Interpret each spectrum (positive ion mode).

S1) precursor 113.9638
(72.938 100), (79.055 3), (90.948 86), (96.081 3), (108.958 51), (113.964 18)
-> Likely iron adduct ion: FeC2H4NO+. Estimated probability 0.97. Observed at 12.1 min.

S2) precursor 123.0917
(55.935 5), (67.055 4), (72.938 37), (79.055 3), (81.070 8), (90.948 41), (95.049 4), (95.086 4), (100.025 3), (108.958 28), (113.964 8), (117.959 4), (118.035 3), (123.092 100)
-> Tentative composition C7H11N2+. This spectrum alone may not be enough to confirm it. Some main peaks are unassigned, so the spectrum may be mixed. Observed at 12.2 min.

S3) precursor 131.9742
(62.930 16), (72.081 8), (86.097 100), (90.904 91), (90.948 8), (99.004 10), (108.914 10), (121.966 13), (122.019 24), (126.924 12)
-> Reads as inorganic or metal-containing ion. This scan alone may not settle the call. Estimated probability 0.69. Observed at 12.3 min.

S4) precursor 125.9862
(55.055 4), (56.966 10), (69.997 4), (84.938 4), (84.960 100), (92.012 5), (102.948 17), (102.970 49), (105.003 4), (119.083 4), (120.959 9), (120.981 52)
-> Reads as inorganic or metal-containing ion. Estimated probability 0.80. Observed at 12.3 min.

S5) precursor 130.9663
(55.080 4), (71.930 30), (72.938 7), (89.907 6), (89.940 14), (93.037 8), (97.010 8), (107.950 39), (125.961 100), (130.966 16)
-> Reads as inorganic or metal-containing ion. Estimated probability 0.80. Observed at 12.3 min.

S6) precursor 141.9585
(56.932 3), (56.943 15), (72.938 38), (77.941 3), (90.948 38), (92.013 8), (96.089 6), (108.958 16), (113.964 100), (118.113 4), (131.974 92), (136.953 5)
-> Reads as inorganic or metal-containing ion. Estimated probability 0.80. Observed at 12.3 min.

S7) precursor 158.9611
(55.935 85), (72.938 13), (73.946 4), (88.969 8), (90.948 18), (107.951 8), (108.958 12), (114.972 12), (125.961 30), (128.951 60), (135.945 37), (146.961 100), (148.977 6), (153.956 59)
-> Reads as inorganic or metal-containing ion. Estimated probability 0.80. Observed at 12.3 min.

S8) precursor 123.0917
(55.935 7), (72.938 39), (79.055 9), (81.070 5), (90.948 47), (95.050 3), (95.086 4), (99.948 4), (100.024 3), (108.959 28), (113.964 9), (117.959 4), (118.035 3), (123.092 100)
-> Tentative composition C7H11N2+. This spectrum alone may not be enough to confirm it. Some main peaks are unassigned, so the spectrum may be mixed. Observed at 12.4 min.

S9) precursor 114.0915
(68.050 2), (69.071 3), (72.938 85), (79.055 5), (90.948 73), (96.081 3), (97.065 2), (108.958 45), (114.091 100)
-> Tentative composition C6H12NO+. Some main peaks are unassigned, so the spectrum may be mixed. Observed at 12.4 min.

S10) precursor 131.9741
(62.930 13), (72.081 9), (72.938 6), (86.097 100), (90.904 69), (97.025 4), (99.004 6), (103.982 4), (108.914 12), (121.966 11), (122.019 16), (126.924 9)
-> No formula scored well. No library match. Observed at 12.5 min.

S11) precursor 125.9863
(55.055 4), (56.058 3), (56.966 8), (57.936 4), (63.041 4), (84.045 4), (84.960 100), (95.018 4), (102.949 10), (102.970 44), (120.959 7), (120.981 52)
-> Reads as inorganic or metal-containing ion. Estimated probability 0.80. Observed at 12.5 min.

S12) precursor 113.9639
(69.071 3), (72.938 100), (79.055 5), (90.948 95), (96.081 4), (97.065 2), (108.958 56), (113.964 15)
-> Likely iron adduct ion: FeC2H4NO+. Estimated probability 0.97. Observed at 12.5 min.

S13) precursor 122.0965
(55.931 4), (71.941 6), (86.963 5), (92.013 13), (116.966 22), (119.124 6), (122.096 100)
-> Tentative composition C8H12N+. This scan alone may not settle the call. Observed at 12.6 min.

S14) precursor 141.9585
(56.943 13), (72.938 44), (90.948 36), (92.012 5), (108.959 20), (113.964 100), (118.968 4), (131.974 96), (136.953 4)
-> Reads as inorganic or metal-containing ion. Estimated probability 0.80. Observed at 12.7 min.

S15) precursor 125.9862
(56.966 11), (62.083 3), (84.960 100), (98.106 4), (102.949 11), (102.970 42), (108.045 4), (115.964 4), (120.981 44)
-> Likely calcium adduct ion: CaC3H4NO2+. Estimated probability 0.65. Observed at 12.7 min.

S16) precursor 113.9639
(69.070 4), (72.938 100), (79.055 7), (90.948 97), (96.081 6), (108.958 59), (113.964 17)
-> Likely iron adduct ion: FeC2H4NO+. Estimated probability 0.97. Observed at 12.7 min.

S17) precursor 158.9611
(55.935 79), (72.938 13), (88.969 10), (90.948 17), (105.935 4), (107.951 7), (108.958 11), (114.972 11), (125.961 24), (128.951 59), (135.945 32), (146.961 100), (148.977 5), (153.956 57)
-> Reads as inorganic or metal-containing ion. Estimated probability 0.80. Observed at 12.7 min.

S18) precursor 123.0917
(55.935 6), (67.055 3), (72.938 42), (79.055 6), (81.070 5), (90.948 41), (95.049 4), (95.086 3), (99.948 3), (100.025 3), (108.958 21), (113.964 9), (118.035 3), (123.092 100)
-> Tentative composition C7H11N2+. This spectrum alone may not be enough to confirm it. Some main peaks are unassigned, so the spectrum may be mixed. Observed at 12.7 min.

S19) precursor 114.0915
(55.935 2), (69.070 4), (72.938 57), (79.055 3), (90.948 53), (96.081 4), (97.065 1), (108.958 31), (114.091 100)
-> Tentative composition C6H12NO+. Some main peaks are unassigned, so the spectrum may be mixed. Observed at 12.8 min.

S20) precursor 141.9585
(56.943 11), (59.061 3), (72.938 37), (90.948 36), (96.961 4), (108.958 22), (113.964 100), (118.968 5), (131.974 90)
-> Reads as inorganic or metal-containing ion. Estimated probability 0.80. Observed at 12.9 min.

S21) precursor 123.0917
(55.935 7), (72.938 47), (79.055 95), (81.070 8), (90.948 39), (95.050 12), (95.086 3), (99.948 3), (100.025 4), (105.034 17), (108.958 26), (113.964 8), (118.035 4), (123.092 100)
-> Tentative composition C7H11N2+. This spectrum alone may not be enough to confirm it. Observed at 12.9 min.

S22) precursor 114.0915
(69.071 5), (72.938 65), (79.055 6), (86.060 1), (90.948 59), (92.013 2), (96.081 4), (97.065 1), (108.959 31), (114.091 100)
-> Tentative composition C6H12NO+. Some main peaks are unassigned, so the spectrum may be mixed. Observed at 13.0 min.

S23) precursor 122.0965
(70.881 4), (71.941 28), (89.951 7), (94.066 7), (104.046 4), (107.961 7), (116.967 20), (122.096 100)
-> Reads as inorganic or metal-containing ion. Estimated probability 0.80. Observed at 13.0 min.

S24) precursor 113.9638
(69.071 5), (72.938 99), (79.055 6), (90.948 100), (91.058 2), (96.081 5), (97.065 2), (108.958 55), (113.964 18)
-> Likely iron adduct ion: FeC2H4NO+. Estimated probability 0.97. Observed at 13.1 min.

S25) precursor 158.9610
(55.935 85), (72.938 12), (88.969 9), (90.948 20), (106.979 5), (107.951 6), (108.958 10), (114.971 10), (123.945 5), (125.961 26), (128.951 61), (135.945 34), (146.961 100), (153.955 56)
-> Reads as inorganic or metal-containing ion. Estimated probability 0.80. Observed at 13.1 min.

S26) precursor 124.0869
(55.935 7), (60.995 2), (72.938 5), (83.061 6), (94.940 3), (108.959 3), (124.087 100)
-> Tentative composition C6H10N3+. Observed at 13.1 min.

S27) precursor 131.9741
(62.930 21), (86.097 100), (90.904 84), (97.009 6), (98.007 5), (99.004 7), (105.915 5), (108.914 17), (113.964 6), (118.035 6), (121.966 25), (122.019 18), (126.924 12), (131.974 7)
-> Reads as inorganic or metal-containing ion. This scan alone may not settle the call. Estimated probability 0.64. Observed at 13.2 min.

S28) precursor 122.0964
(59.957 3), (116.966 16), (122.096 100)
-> Tentative composition C8H12N+. This scan alone may not settle the call. Observed at 13.2 min.

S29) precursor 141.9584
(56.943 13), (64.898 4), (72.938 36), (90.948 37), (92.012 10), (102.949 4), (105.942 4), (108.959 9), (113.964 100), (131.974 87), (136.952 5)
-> Reads as inorganic or metal-containing ion. Estimated probability 0.80. Observed at 13.3 min.

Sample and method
Acquired on: Q Exactive
Study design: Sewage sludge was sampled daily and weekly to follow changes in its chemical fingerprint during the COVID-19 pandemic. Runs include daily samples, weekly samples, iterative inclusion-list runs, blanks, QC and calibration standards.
Method: iterative inclusion list acquisition
Material: sewage sludge
Title: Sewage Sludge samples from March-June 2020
